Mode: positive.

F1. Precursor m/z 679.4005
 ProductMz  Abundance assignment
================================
   55.0548          7    C4H7+
   59.0497         29   C3H7O+
   67.0547          8    C5H7+
   69.0702         11    C5H9+
   81.0701         20    C6H9+
   87.0442         14  C4H7O2+
   89.0599         44
   91.8924         11
   95.0857         20   C7H11+
   97.1014          7   C7H13+
  103.0756          9 C5H11O2+
  105.0702         10    C8H9+
  109.1013         13   C8H13+
  123.1171         10   C9H15+
  126.0221         26 C2H8NO3S+
  133.0863         19
  147.1018          9 C7H15O3+
  184.0736         24 C9H12O4+•
  197.0810        100 C10H13O4+
  198.0844         12
  237.1127          9 C13H17O4+
  538.5197         19
What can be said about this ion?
Tentative composition C36H59N2O8S+. It comes off at 6.1 min.

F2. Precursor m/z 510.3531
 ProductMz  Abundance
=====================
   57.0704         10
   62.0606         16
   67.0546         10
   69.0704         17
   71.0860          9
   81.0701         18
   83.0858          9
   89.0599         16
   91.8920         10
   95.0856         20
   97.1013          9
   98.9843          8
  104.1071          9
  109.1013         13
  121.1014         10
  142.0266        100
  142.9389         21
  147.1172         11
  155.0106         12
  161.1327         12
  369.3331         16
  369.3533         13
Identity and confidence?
Losses from the precursor: C2H8NO4P to 369.3331. By mass alone: 161.1327 C12H17+, 147.1172 C11H15+, 121.1014 C9H13+, 109.1013 C8H13+, 104.1071 C5H14NO+, 97.1013 C7H13+, 95.0856 C7H11+, 89.0599 C4H9O2+, 83.0858 C6H11+, 81.0701 C6H9+, 71.0860 C5H11+, 69.0704 C5H9+, 67.0546 C5H7+, 62.0606 C2H8NO+, 57.0704 C4H9+. Commonly read as 89.0599 (polyethylene glycol unit), though other structures fit. No confident formula. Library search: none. It comes off at 6.1 min.

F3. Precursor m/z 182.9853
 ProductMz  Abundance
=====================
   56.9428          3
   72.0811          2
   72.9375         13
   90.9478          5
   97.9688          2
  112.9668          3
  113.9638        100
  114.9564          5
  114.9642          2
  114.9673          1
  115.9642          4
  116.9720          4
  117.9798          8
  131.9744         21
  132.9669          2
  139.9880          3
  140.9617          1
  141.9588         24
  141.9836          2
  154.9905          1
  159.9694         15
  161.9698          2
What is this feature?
Likely inorganic or metal-containing ion. It comes off at 6.1 min.

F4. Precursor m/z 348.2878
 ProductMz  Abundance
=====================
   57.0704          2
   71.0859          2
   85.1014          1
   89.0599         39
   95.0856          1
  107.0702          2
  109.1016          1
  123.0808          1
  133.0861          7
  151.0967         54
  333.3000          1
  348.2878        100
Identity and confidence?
By mass alone: 151.0967 C6H15O4+, 133.0861 C6H13O3+, 89.0599 C4H9O2+. Commonly read as 89.0599 (polyethylene glycol unit), though other structures fit. No confident formula. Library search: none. It comes off at 6.1 min.

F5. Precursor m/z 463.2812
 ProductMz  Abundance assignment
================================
   67.0546          7    C5H7+
   69.0703         18    C5H9+
   71.0859          7   C5H11+
   81.0701         17    C6H9+
   93.0699          8    C7H9+
   95.0857         12   C7H11+
   97.0647          7   C6H9O+
   97.1014         11   C7H13+
  109.1014         13   C8H13+
  123.1169          9   C9H15+
  133.1012         10  C10H13+
  139.0759          9 C8H11O2+
  147.1170          6  C11H15+
  165.0912         14 C10H13O2+
  187.0370        100 C9H8NaO3+
  188.0401          8
  205.1227         12 C13H17O2+
  283.2661          7
  299.2351         45 C19H32NaO+ (C9H8O3 lost)
  300.2385         10
  381.2905          7
  463.2825         18 precursor
Best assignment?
Tentative composition C28H40NaO4+. It comes off at 6.2 min.

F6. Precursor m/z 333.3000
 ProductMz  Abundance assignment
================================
   57.0704          4
   71.0859          4   C5H11+
   89.0599        100
   90.0632          4
   93.0701          2
   95.0857          3
  105.0337          2
  107.0704          5 C4H11O3+
  109.1013          2
  123.0807          2
  123.1170          2
  133.0861         13
  149.0601         17
  150.0633         16
  151.0968         70 C6H15O4+ (C13H26 lost)
  152.1002          4
  167.9940          3
  174.9906          2
  189.0065          2
  225.0424          2
  279.0899          3
  331.1358          2
Which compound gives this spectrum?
Tentatively 2-[2-(2-tridecoxyethoxy)ethoxy]ethanol, CCCCCCCCCCCCCOCCOCCOCCO or a related isomer (C19H40O4, [M+H]+). Likely class: Organooxygen compounds. It comes off at 6.2 min.
Ranked candidates for C19H40O4 [M+H]+: 2-[2-(2-tridecoxyethoxy)ethoxy]ethanol, CCCCCCCCCCCCCOCCOCCOCCO, p=0.64; 2-[2-[2-(11-methyldodecoxy)ethoxy]ethoxy]ethanol, CC(C)CCCCCCCCCCOCCOCCOCCO, p=0.03; not listed, p=0.33

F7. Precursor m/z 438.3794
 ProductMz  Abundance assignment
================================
   57.0705          6    C4H9+
   69.0703          9    C5H9+
   71.0859          5   C5H11+
   81.0701         13    C6H9+
   89.0599        100
   90.0632          5
   93.0699          5    C7H9+
   95.0857         10   C7H11+
  107.0857          8   C8H11+
  109.1014          9   C8H13+
  121.1014          6   C9H13+
  133.0862         71
  135.1169          5  C10H15+
  151.0757          7 C9H11O2+
  151.0968          5 C6H15O4+
  155.0108          5
  165.0912         10 C10H13O2+
  167.0706          8
  177.1123          8
  205.1224          7
  239.1493         70 C10H23O6+ (C13H29N lost)
  240.1527          8
Annotation?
Ion C23H52NO6+, likely [M+NH4]+ of C23H48O6; structure open. Likely class: Organooxygen compounds. It comes off at 6.2 min.
Ranked candidates for C23H48O6 [M+NH4]+: 2-[2-[2-[2-(2-tridecoxyethoxy)ethoxy]ethoxy]ethoxy]ethanol, CCCCCCCCCCCCCOCCOCCOCCOCCOCCO, p=0.13; CCCCCCCCCCCC(C)OCCOCCOCCOCCOCCO (in silico), p=0.08; CCCCCCCC(CCCCC)OCCOCCOCCOCCOCCO, p=0.03; not listed, p=0.76

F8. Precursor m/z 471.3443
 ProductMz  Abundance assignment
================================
   69.0703          3    C5H9+
   81.0701          6    C6H9+
   90.9768         24
   91.8912          3
   93.0700          4    C7H9+
   95.0856          4   C7H11+
  107.0856          3   C8H11+
  109.1011          4   C8H13+
  113.0598          2  C6H9O2+
  121.1014          4   C9H13+
  123.1170          2   C9H15+
  133.1013          3  C10H13+
  135.1169          3  C10H15+
  140.0682          2
  142.9386          3
  161.1330          2  C12H17+
  165.0913          4 C10H13O2+
  173.1336          2  C13H17+
  321.2769         29 C19H38NaO2+ (C9H10O2 lost)
  322.2806         10
  323.1958          8
  471.3446        100 precursor
What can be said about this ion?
Tentative composition C28H48NaO4+. This scan alone may not settle the call. It comes off at 6.2 min.

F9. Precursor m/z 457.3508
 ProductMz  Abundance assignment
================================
   81.0701         10    C6H9+
   85.0287         11  C4H5O2+
   93.0700          5    C7H9+
   95.0856         10   C7H11+
  107.0856          5   C8H11+
  109.1014         10   C8H13+
  115.0368         60 C3H8NaO3+
  119.0857          5   C9H11+
  121.1014          8   C9H13+
  123.1170          6   C9H15+
  147.1172          6  C11H15+
  151.0756        100 C9H11O2+
  152.0787          4
  161.1327          5  C12H17+
  165.0912         13 C10H13O2+
  177.0914          9
  189.0913          5
  191.1068         47
  203.1069          5
  205.1227         14
  303.2322          5
  457.3505         90 precursor
Which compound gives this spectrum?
Tentative composition C24H50NaO6+. This ion alone may not settle the call. It comes off at 6.2 min.

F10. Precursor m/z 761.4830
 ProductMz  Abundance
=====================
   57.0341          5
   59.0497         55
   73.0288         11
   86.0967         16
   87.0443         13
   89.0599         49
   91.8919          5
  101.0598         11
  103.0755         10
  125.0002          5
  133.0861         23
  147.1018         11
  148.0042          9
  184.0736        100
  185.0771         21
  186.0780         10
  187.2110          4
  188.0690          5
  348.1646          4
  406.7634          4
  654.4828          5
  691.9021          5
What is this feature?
By mass alone: 147.1018 C7H15O3+, 133.0861 C6H13O3+, 103.0755 C5H11O2+, 101.0598 C5H9O2+, 89.0599 C4H9O2+, 87.0443 C4H7O2+, 86.0967 C5H12N+, 73.0288 C3H5O2+, 59.0497 C3H7O+, 57.0341 C3H5O+. Commonly read as 133.0861 (polyethylene glycol unit), 89.0599 (polyethylene glycol unit), though other structures fit. No confident formula. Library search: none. It comes off at 6.2 min.

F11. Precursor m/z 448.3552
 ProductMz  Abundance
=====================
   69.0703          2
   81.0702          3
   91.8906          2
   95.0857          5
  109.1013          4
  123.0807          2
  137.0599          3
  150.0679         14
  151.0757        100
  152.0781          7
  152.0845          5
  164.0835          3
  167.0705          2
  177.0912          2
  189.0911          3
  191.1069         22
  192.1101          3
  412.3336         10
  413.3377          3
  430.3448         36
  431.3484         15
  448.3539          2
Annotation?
Losses from the precursor: H2O to 430.3448, 2 H2O to 412.3336. By mass alone: 151.0757 C9H11O2+. Ranked ion formulas (unconfirmed): C24H51NO4P+ 0.45; C26H46N3O3+ 0.10. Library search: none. It comes off at 6.2 min.

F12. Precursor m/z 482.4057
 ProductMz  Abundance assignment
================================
   86.0966         32
   87.0442          3
   89.0599        100
   90.0631          4
  109.1013          5   C8H13+
  133.0861         58
  134.0895          4
  140.1797          3
  149.0962          4
  151.0967          3
  159.0921          5
  171.0807          4
  177.1124         14
  188.0706         14
  195.1231          4
  205.0978          5
  223.0644          4
  225.0606          3
  239.1492          3
  283.1756         41 C12H27O7+ (C13H29N lost)
  284.1789          4
  362.0346          3
Best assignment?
Tentative composition C25H56NO7+. It comes off at 6.3 min.

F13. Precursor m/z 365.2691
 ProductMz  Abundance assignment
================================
   57.0705         11    C4H9+
   62.0606          3
   67.0546          1
   69.0702          1
   81.0702          1
   85.0651          6   C5H9O+
   87.0444          1
   89.0599          1
   91.8918          1
   95.0856          2
  104.0705          1
  107.0857          1
  109.0650          4
  123.1173          1
  151.0966          2
  263.2010        100 C17H27O2+ (C5H10O2 lost)
  264.2045         19
  306.2795         22
  307.2834          3
  324.2906          2
  347.2583          2
  365.2682          3 precursor
Identity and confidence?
Ion C22H37O4+, likely [M+H]+ of C22H36O4; structure open. It comes off at 6.3 min.

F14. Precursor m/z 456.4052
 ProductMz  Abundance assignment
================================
   57.0705          7    C4H9+
   60.0814         10  C3H10N+
   67.0547          5    C5H7+
   69.0703          5    C5H9+
   81.0702          7    C6H9+
   83.0858          5   C6H11+
   85.0286        100  C4H5O2+
   95.0857         11   C7H11+
   98.9843          5
  107.0856          5   C8H11+
  109.1013          9   C8H13+
  111.1170          5   C8H15+
  123.1171          8   C9H15+
  136.0760         37 C8H10NO+
  137.0599          5  C8H9O2+
  155.0106         13
  165.0914         10 C10H13O2+
  179.0704         18
  184.8891          6
  196.0971         30
  341.3058          7 C21H41O3+ (C6H13NO lost)
  456.4053         21 precursor
Which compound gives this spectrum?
Tentative composition C27H54NO4+. It comes off at 6.3 min.

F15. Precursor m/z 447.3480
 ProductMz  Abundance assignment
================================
   57.0705          9    C4H9+
   71.0859          6   C5H11+
   81.0701          4    C6H9+
  151.0755          8 C9H11O2+
  181.0499         10  C9H9O4+
  195.0654         34 C10H11O4+
  196.0689          3
  209.0810         21 C11H13O4+
  223.0968         29 C12H15O4+
  224.0999          3
  237.1125         21 C13H17O4+
  238.1160          3
  251.1281         17 C14H19O4+ (C14H28 lost)
  252.1316          4
  265.1440          8 C15H21O4+ (C13H26 lost)
  279.1595          3 C16H23O4+ (C12H24 lost)
  293.1755          3 C17H25O4+ (C11H22 lost)
  296.1760          3
  299.2350         17
  321.2059          4 C19H29O4+ (C9H18 lost)
  364.2374          3
  447.3476        100 precursor
What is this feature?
Composition C28H47O4+; not identified further. This scan alone may not settle the call. It comes off at 6.3 min.

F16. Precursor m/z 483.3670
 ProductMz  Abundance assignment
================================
   67.0545          5    C5H7+
   69.0703          5    C5H9+
   81.0702          6    C6H9+
   85.0286         41  C4H5O2+
   89.0599        100
   90.9767          5
   91.8917          7
   95.0857          9   C7H11+
   97.1017          6   C7H13+
  115.0368         93 C3H8NaO3+
  123.1170          7   C9H15+
  133.0861         49
  134.0896          5
  177.1124         12
  283.1757         26
  284.1792          5
  332.9138          4
  359.7305          4
  392.6530          4
  428.7745          4
  477.1585          4
  483.3664         93 precursor
Identity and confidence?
Ion C26H52NaO6+, likely [M+Na]+ of C26H52O6; structure open. It comes off at 6.3 min.

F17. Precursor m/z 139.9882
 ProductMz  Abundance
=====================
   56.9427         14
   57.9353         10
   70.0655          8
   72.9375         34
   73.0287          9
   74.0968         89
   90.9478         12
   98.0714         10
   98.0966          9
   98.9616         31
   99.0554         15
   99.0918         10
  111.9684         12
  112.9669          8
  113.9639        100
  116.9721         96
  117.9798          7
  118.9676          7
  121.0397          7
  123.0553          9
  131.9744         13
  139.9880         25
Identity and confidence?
Likely inorganic or metal-containing ion. It comes off at 6.4 min.

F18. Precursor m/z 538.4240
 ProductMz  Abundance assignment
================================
   57.0340          3
   60.0813          5  C3H10N+
   69.0702          2
   71.0495          6   C4H7O+
   71.0858          3
   81.0701          3
   86.0966         11  C5H12N+
   89.0599         12
   91.8913          3
   98.9843          4
  104.1071        100 C5H14NO+
  105.1105          5
  109.1013          2
  124.9999          6 C2H6O4P+
  133.0861          6
  142.0266          4
  145.0861         47 C7H13O3+
  146.0896          2
  155.0104          7 C3H8O5P+
  184.0735         10 C5H15NO4P+
  281.0786          3
  538.4232          3 precursor
Identity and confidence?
Ion C28H61NO6P+, likely [M+H]+ of C28H60NO6P; structure open. Likely class: Glycerophospholipids. It comes off at 6.4 min.

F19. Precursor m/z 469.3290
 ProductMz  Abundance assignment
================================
   70.0655          6
   81.0701          6    C6H9+
   85.0287          7  C4H5O2+
   89.0599         51
   91.8907          6
   95.0857          9   C7H11+
  107.0857          6   C8H11+
  109.1012          7   C8H13+
  121.1011          8   C9H13+
  123.1171          6   C9H15+
  133.0863         24
  135.1168          6  C10H15+
  155.0104         14
  165.0911         20 C10H13O2+
  197.0810         31 C10H13O4+
  283.1758         13
  320.2655          6
  425.3393        100 C27H46NaO2+ (CO2 lost)
  426.3434         31
  443.3502         44
  444.3535          8
  469.3284         69 precursor
Best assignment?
Ion C28H46NaO4+, likely [M+Na]+ of C28H46O4; structure open. It comes off at 6.4 min.

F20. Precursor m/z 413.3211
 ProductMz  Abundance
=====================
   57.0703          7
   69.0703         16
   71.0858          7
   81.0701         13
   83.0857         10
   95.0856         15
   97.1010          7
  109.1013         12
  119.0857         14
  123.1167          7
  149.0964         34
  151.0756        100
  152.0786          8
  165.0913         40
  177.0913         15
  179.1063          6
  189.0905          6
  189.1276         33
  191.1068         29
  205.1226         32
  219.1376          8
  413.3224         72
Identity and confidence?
By mass alone: 165.0913 C10H13O2+, 151.0756 C9H11O2+, 149.0964 C10H13O+, 123.1167 C9H15+, 119.0857 C9H11+, 109.1013 C8H13+, 97.1010 C7H13+, 95.0856 C7H11+, 83.0857 C6H11+, 81.0701 C6H9+, 71.0858 C5H11+, 69.0703 C5H9+, 57.0703 C4H9+. No confident formula. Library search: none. It comes off at 6.4 min.

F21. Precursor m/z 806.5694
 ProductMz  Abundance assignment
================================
   59.0497         11   C3H7O+
   60.0813          4
   67.0547          4    C5H7+
   69.0703          3
   71.0733          2
   73.0288          3
   81.0702          7    C6H9+
   86.0966         38  C5H12N+
   87.0444          4
   89.0599         15
   91.8907          2
   93.0701          3
   95.0857          5   C7H11+
  101.0600          2
  103.0754          4 C5H11O2+
  121.1015          3
  125.0001          5 C2H6O4P+
  133.0861          8
  146.9820         43
  147.1019          3
  184.0736        100 C5H15NO4P+
  185.0772          4
Annotation?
Likely the lipid PC 38:6 (C46H80NO8P, [M+H]+). This scan alone may not settle the call. It comes off at 6.4 min.

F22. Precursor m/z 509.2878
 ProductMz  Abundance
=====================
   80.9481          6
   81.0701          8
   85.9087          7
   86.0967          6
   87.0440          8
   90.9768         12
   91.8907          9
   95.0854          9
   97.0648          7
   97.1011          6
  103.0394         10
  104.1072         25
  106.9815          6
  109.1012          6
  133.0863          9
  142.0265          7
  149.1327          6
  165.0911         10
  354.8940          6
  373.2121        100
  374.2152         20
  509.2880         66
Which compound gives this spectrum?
Composition C29H42NaO6+; not identified further. This ion alone may not settle the call. It comes off at 6.4 min.

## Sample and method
Species: Mus musculus
MS platform: Q Exactive
Study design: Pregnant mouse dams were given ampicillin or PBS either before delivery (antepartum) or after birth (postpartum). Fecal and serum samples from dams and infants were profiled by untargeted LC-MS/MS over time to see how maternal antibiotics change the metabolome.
Material: feces
Method: C18 positive mode DDA Q Exactive
Data set: Maternal Infant Mouse Antibiotics
